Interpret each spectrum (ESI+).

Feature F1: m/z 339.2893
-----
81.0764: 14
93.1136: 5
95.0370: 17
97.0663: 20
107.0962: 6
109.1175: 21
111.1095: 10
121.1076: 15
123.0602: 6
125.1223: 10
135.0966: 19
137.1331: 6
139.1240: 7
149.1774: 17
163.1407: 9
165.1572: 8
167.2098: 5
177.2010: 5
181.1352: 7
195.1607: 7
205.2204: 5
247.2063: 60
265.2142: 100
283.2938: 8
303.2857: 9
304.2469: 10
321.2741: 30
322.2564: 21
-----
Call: Composition C21H39O3+; not identified further. This scan alone may not settle the call. Much of the strong signal is not assigned to this ion. RT = 1477 s

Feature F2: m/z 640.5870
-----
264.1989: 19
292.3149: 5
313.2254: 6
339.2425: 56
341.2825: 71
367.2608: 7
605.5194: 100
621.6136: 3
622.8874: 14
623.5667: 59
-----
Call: Composition C39H78NO5+; not identified further. This scan alone may not settle the call. RT = 1478 s

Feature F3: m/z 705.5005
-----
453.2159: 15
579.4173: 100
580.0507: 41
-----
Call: Tentative composition C45H70O4P+. This scan alone may not settle the call. Much of the strong signal is not assigned to this ion. RT = 1476 s

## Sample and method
Sample origin: Homo sapiens
Acquired on: LTQ Orbitrap Velos
Study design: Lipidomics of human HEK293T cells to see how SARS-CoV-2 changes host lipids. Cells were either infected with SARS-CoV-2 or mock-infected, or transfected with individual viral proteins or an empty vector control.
Strain: HEK293T-ACE2
Treatment: mock infection
Material: cells
Study: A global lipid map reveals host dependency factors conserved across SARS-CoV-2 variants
